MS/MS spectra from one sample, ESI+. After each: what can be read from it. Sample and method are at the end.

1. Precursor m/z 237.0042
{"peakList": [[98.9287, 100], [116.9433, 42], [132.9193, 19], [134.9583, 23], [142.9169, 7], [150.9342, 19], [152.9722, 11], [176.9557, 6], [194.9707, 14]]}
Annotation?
Reads as inorganic or metal-containing ion. Eluted at 2.1 min.

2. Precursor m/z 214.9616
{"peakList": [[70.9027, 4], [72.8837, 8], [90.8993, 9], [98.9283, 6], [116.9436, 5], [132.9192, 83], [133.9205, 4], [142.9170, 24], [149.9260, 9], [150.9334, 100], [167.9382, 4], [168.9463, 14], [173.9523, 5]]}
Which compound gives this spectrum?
Reads as inorganic or metal-containing ion. Eluted at 2.1 min.

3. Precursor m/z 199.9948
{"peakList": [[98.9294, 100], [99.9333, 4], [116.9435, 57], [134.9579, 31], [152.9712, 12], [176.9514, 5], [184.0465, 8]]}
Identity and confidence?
Reads as inorganic or metal-containing ion. Eluted at 2.1 min.

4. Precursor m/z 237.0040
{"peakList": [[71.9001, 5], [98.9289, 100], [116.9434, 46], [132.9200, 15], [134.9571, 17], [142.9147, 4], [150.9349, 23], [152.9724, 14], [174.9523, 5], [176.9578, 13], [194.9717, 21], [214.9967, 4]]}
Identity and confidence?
Reads as inorganic or metal-containing ion. Eluted at 2.2 min.

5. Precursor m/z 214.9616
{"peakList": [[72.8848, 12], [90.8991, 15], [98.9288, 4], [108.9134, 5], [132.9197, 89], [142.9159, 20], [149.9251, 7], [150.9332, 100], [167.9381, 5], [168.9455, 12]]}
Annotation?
Reads as inorganic or metal-containing ion. Eluted at 2.2 min.

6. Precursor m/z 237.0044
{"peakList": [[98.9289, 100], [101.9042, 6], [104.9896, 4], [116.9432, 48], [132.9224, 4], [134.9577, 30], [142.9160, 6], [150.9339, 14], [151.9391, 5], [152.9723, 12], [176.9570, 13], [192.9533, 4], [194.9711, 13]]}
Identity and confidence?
Reads as inorganic or metal-containing ion. Eluted at 2.2 min.

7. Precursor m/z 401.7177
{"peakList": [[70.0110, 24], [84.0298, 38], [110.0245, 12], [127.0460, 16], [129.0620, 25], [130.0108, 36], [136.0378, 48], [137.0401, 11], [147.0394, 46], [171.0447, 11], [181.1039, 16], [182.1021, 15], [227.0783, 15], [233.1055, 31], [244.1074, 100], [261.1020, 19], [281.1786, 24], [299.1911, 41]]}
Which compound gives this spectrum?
No confident formula. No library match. Eluted at 2.5 min.

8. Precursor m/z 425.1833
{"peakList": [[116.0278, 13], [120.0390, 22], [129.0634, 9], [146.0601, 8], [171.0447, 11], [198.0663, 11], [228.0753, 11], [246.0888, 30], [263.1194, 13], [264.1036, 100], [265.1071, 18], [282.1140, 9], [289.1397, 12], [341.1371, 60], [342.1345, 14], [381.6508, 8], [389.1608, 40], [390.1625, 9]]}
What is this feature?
Losses from the precursor: 2 H2O to 389.1608. No confident formula. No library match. Eluted at 2.5 min.

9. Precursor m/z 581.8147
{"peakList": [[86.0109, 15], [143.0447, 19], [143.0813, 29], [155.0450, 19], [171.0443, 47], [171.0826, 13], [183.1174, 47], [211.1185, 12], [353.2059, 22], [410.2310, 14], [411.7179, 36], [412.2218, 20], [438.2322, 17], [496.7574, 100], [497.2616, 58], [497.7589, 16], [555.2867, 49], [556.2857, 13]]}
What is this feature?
No confident formula. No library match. Eluted at 2.7 min.

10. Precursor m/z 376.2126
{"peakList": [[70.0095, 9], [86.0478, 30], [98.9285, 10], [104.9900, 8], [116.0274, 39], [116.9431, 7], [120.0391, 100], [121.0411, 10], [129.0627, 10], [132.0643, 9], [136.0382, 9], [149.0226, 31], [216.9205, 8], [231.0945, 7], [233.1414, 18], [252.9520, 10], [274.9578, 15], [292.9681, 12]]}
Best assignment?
Best ion formula, uncertain: C21H30NO5+. Much of the strong signal is not assigned to this ion. Eluted at 2.9 min.

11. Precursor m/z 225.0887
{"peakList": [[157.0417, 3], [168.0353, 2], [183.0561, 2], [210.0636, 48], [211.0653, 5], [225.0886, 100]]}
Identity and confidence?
Candidate ion formulas, none certain: C10H13N2O4+ 0.61. The first would be C10H12N2O4 as [M+H]+. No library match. Eluted at 3.0 min.

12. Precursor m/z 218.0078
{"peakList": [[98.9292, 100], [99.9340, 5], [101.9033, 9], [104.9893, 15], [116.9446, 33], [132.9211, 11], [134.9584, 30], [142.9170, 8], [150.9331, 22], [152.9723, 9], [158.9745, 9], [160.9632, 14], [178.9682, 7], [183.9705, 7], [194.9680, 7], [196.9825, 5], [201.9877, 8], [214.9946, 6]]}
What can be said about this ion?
Reads as inorganic or metal-containing ion. Eluted at 3.5 min.

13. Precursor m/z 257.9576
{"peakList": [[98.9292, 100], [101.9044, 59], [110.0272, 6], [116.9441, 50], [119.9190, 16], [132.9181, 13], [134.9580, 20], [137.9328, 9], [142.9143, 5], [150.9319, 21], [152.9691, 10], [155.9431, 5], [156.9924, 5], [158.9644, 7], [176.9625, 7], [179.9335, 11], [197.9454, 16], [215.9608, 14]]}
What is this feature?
Reads as inorganic or metal-containing ion. Eluted at 3.5 min.

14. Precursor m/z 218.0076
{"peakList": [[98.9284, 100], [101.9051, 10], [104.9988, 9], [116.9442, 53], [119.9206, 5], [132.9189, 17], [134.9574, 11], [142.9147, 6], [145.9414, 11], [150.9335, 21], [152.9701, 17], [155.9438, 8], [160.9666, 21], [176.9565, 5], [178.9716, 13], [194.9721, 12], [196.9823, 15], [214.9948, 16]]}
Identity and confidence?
Reads as inorganic or metal-containing ion. Eluted at 3.5 min.

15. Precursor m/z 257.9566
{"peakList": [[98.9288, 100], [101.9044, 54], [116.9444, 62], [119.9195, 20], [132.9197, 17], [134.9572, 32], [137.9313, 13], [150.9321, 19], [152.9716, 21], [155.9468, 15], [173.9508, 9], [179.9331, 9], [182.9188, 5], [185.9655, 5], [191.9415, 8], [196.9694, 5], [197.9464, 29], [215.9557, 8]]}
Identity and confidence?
Reads as inorganic or metal-containing ion. Eluted at 3.6 min.

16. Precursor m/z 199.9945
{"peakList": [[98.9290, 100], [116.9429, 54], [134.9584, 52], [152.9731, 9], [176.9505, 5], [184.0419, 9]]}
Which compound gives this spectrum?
Reads as inorganic or metal-containing ion. Eluted at 3.6 min.

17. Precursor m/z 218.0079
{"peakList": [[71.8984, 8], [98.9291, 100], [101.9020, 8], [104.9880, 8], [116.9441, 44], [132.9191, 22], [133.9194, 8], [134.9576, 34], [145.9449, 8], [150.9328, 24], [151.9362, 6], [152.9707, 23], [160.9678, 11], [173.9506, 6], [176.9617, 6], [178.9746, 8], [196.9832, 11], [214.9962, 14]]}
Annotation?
Reads as inorganic or metal-containing ion. Eluted at 3.6 min.

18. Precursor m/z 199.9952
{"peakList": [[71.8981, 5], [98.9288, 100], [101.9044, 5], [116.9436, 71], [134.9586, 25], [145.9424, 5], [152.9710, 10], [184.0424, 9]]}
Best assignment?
Reads as inorganic or metal-containing ion. Eluted at 3.6 min.

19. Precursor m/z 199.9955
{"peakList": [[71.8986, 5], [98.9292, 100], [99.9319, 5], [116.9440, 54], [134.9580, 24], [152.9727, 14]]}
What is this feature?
Reads as inorganic or metal-containing ion. Eluted at 3.7 min.

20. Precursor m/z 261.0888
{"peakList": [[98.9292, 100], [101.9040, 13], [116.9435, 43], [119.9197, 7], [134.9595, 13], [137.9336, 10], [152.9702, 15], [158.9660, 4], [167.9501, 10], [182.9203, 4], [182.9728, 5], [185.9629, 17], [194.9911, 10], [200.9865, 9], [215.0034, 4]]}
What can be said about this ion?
Reads as inorganic or metal-containing ion. Eluted at 3.8 min.

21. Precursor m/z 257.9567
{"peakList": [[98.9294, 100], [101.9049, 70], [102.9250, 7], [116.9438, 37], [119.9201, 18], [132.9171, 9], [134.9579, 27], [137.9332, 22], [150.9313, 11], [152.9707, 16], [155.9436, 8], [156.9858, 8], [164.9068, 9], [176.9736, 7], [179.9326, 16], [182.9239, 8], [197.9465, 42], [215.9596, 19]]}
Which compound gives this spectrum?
Reads as inorganic or metal-containing ion. Eluted at 3.8 min.

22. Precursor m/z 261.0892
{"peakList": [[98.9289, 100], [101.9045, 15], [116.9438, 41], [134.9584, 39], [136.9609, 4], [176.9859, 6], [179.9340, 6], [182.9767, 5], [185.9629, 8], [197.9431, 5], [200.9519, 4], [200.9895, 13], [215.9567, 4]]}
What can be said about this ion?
Reads as inorganic or metal-containing ion. Eluted at 3.8 min.

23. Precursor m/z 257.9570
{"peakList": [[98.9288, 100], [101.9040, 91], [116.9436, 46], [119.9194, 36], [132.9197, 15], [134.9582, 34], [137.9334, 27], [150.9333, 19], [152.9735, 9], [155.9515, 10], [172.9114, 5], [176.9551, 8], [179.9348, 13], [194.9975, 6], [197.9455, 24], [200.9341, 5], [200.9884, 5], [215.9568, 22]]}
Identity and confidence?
Reads as inorganic or metal-containing ion. Eluted at 3.9 min.

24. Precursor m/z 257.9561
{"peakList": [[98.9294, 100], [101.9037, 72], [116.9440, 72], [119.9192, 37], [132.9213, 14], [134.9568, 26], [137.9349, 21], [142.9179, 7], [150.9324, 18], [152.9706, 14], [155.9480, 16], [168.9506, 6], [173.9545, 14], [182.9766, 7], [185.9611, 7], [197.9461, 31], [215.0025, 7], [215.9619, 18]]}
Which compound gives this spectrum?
Reads as inorganic or metal-containing ion. Eluted at 3.9 min.

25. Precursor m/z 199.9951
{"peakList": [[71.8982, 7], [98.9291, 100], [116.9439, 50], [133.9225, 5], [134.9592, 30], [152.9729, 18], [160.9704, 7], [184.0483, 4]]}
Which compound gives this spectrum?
Reads as inorganic or metal-containing ion. Eluted at 3.9 min.

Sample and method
Organism or sample type: Bacteroides vulgatus
MS platform: impact HD
Setting: anaerobic
Medium: diluted BHI
Time: 48 h
Extract: 50% methanol-water
Strain: ATCC 8482
Treatment: chemical mixture
Title: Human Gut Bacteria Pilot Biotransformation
